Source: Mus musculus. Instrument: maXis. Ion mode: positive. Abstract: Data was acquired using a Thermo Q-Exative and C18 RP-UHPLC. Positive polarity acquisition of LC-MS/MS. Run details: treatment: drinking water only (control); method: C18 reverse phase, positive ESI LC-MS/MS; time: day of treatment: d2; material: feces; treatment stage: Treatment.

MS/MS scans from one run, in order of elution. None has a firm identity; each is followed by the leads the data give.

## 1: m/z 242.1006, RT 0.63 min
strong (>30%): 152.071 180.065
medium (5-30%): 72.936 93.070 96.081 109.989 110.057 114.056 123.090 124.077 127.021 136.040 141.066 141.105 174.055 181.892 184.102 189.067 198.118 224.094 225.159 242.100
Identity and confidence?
Best ion formula, uncertain: C9H17NNaO5+. This ion alone may not settle the call.

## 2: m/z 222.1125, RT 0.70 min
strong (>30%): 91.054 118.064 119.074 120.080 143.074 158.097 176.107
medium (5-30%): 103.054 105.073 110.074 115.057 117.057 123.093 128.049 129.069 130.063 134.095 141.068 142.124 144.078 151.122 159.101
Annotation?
Tentatively 2-(2-oxopropylamino)-3-phenylpropanoic acid, CC(=O)CNC(Cc1ccccc1)C(=O)O (C12H15NO3, [M+H]+). Estimated probability 0.60.
Annotated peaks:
- 176.107: C11H14NO+ (loss of CH2O2)
- 158.097: C11H12N+ (loss of CH2O2 + H2O)
- 143.074: C10H9N+•
- 129.069: C10H9+ (loss of C2H7NO3)
- 128.049: C9H6N+ (loss of C3H10O3)
- 120.080: C8H10N+
- 119.074: C8H9N+•
- 118.064: C8H8N+
- 117.057: C8H7N+•
- 103.054: C8H7+
- 91.054: C7H7+
Candidates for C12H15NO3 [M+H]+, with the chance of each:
- 0.60 2-(2-oxopropylamino)-3-phenylpropanoic acid, CC(=O)CNC(Cc1ccccc1)C(=O)O
- 0.40 not listed

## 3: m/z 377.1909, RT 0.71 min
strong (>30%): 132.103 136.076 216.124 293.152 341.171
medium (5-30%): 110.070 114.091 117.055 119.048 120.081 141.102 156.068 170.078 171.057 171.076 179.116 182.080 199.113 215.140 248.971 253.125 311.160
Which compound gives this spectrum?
Likely formula C16H28N2O8 ([M+H]+, ion C16H29N2O8+). A better scan would help confirm this. Estimated probability 0.71.
Annotated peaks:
- 341.171: C16H25N2O6+ (loss of 2 H2O)
- 311.160: C15H23N2O5+ (loss of CH6O3)
- 216.124: C10H18NO4+
- 215.140: C10H19N2O3+
- 199.113: C14H15O+
- 171.076: C7H11N2O3+
- 156.068: C10H8N2+•
- 141.102: C7H13N2O+
- 136.076: C8H10NO+
- 132.103: C6H14NO2+
- 120.081: C8H10N+
- 119.048: C8H7O+
- 117.055: C5H9O3+
- 114.091: C6H12NO+
Candidates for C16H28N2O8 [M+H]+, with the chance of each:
- 0.26 O=C(O)CCN(CCCCN(CCC(=O)O)CCC(=O)O)CCC(=O)O
- 0.74 not listed

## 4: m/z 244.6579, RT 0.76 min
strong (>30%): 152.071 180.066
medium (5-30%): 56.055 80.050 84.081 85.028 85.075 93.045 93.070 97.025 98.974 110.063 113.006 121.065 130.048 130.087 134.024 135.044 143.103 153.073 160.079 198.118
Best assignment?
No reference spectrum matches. No formula scored well.

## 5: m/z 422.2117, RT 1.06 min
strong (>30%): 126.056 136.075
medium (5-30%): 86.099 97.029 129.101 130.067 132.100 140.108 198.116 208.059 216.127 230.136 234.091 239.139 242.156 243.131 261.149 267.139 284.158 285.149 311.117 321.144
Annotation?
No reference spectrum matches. No formula scored well. Fragments with one fitting formula: 140.108 C8H14NO+, 126.056 C6H8NO2+, 97.029 C5H5O2+.

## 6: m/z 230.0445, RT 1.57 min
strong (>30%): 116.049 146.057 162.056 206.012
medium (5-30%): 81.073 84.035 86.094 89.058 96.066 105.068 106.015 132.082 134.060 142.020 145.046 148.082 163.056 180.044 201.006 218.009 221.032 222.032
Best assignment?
Best ion formula, uncertain: C12H8NO4+. Some main peaks are unassigned, so the spectrum may be mixed.

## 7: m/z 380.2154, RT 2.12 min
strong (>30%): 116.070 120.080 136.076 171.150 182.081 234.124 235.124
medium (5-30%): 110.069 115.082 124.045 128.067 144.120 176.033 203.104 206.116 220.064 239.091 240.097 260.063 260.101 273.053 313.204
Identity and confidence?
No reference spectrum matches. No formula scored well. Fragments with one fitting formula: 171.150 C9H19N2O+, 116.070 C5H10NO2+.

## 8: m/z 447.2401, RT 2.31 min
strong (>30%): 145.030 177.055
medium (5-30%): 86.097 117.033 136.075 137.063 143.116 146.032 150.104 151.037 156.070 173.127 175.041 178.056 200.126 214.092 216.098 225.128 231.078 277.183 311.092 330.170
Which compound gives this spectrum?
Best ion formula, uncertain: C18H35N6O5S+. This spectrum alone may not be enough to confirm it. Estimated probability 0.65.
Annotated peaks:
- 277.183: C14H29O3S+
- 216.098: C8H14N3O4+
- 214.092: C7H12N5O3+
- 137.063: C5H13O2S+
- 136.075: C8H10NO+
- 117.033: C8H5O+
- 86.097: C5H12N+

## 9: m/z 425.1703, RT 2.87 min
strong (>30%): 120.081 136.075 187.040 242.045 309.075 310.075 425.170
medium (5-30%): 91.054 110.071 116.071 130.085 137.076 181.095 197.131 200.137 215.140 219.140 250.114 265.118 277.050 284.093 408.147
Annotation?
Best ion formula, uncertain: C23H25N2O6+. Estimated probability 0.67.
Annotated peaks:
- 425.170: C23H25N2O6+ precursor
- 408.147: C23H22NO6+ (loss of NH3)
- 309.075: C18H13O5+
- 284.093: C16H14NO4+
- 277.050: C17H9O4+
- 265.118: C13H17N2O4+
- 242.045: C13H8NO4+
- 187.040: C11H7O3+
- 136.075: C8H10NO+
- 130.085: C6H12NO2+
- 120.081: C8H10N+
- 116.071: C5H10NO2+
- 91.054: C7H7+

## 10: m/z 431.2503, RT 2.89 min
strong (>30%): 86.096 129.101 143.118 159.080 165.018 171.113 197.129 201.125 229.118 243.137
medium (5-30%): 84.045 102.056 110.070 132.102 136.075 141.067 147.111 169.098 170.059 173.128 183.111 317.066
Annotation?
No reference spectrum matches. No formula scored well. Fragments with one fitting formula: 86.096 C5H12N+, 84.045 C4H6NO+. Often a marker: 86.096 (leucine or isoleucine immonium), 84.045 (glutamate or glutamine fragment); isomers are possible.

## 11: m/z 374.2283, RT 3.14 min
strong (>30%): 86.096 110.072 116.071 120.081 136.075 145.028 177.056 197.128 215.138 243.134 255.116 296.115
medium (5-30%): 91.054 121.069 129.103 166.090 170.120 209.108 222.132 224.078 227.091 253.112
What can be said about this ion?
Best ion formula, uncertain: C17H32N3O6+. Estimated probability 0.55.
Annotated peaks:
- 243.134: C11H19N2O4+
- 227.091: C11H15O5+
- 215.138: C10H19N2O3+
- 197.128: C10H17N2O2+
- 177.056: C10H9O3+
- 145.028: C9H5O2+
- 136.075: C8H10NO+
- 129.103: C6H13N2O+
- 120.081: C8H10N+
- 116.071: C5H10NO2+
- 110.072: C5H8N3+
- 91.054: C7H7+
- 86.096: C5H12N+
Candidates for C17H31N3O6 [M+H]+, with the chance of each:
- 0.06 Glu-Ile-Leu, CCC(C)C(NC(=O)C(N)CCC(=O)O)C(=O)NC(CC(C)C)C(=O)O
- 0.04 Leu-Glu-Leu, CC(C)CC(N)C(=O)NC(CCC(=O)O)C(=O)NC(CC(C)C)C(=O)O
- 0.04 Glu-Leu-Ile, CCC(C)C(NC(=O)C(CC(C)C)NC(=O)C(N)CCC(=O)O)C(=O)O
- 0.86 not listed

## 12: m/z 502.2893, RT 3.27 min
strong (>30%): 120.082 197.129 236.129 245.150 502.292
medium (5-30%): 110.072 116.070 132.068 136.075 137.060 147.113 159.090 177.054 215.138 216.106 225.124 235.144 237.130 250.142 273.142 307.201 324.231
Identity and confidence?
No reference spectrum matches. No formula scored well. Fragments with one fitting formula: 147.113 C6H15N2O2+, 120.082 C8H10N+. Often a marker: 120.082 (phenylalanine immonium); isomers are possible.

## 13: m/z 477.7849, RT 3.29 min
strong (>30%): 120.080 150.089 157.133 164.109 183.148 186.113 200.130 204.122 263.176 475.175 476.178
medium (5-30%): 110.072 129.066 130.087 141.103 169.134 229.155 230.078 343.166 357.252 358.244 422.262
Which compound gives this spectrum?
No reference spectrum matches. No formula scored well. Fragments with one fitting formula: 130.087 C6H12NO2+, 120.080 C8H10N+. Often a marker: 120.080 (phenylalanine immonium); isomers are possible.

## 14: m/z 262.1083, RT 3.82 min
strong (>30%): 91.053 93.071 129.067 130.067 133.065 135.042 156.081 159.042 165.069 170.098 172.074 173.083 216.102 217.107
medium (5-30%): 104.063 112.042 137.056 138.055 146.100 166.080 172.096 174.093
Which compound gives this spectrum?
Composition C14H16NO4+; not identified further. A better scan would help confirm this. Some main peaks are unassigned, so the spectrum may be mixed.

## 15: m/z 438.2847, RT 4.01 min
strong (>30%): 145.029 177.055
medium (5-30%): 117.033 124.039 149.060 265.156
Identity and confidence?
Likely formula C24H36O6 ([M+NH4]+, ion C24H40NO6+). Likely class: Cinnamic acids and derivatives. Estimated probability 0.83.
Annotated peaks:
- 177.055: C10H9O3+
- 149.060: C9H9O2+
- 145.029: C9H5O2+
- 117.033: C8H5O+
Candidates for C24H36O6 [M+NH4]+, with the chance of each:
- 0.15 COc1cc(C=CC(=O)OCCCCCCCCCCCCCC(=O)O)ccc1O (in silico)
- 0.85 not listed

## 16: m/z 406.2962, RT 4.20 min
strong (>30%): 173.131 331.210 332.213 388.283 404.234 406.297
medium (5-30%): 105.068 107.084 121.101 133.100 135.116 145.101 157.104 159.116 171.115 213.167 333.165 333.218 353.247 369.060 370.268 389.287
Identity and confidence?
Composition C24H40NO4+; not identified further. A better scan would help confirm this. Some main peaks are unassigned, so the spectrum may be mixed.

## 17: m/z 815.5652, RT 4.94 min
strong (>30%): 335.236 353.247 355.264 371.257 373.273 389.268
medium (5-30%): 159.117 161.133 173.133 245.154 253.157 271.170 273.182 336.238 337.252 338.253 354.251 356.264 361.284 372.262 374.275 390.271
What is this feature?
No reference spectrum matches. No formula scored well. Fragments with one fitting formula: 173.133 C13H17+, 161.133 C12H17+, 159.117 C12H15+.

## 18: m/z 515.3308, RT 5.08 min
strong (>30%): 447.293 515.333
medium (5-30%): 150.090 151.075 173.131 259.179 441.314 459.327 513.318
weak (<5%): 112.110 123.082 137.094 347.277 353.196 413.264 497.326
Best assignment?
Tentatively Serratamolide-A, CCCCCCCC1CC(=O)NC(CO)C(=O)OC(CCCCCCC)CC(=O)NC(CO)C(=O)O1 or a related isomer (C26H46N2O8, [M+H]+). A better scan would help confirm this. Estimated probability 0.60.
Annotated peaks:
- 515.333: C26H47N2O8+ precursor
- 497.326: C26H45N2O7+ (loss of H2O)
- 447.293: C23H43O8+ (loss of C3H4N2)
- 413.264: C21H37N2O6+
- 353.196: C19H29O6+
- 347.277: C19H39O5+
- 259.179: C16H23N2O+
- 151.075: C9H11O2+
Candidates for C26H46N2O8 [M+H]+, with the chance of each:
- 0.28 Serratamolide-A, CCCCCCCC1CC(=O)NC(CO)C(=O)OC(CCCCCCC)CC(=O)NC(CO)C(=O)O1
- 0.72 not listed

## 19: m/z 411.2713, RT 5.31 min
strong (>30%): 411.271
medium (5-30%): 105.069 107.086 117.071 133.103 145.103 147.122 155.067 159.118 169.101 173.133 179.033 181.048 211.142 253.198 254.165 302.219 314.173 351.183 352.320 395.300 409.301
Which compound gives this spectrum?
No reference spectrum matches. No formula scored well. Fragments with one fitting formula: 173.133 C13H17+, 169.101 C13H13+, 159.118 C12H15+, 117.071 C9H9+, 107.086 C8H11+.

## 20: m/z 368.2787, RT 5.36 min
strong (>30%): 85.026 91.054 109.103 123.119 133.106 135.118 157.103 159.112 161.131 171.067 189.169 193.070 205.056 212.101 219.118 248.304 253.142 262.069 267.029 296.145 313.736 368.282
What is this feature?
Best ion formula, uncertain: C21H38NO4+. Some main peaks are unassigned, so the spectrum may be mixed.

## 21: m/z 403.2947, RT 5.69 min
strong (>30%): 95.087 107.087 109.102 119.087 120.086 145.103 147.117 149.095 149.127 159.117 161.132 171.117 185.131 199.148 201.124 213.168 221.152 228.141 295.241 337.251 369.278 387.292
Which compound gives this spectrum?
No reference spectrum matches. No formula scored well. Fragments with one fitting formula: 171.117 C13H15+, 159.117 C12H15+, 147.117 C11H15+, 109.102 C8H13+, 107.087 C8H11+.

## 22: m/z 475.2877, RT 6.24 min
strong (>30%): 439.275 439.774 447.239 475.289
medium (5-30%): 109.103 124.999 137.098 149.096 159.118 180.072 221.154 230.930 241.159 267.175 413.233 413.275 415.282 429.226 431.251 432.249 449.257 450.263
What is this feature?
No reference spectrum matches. No formula scored well.
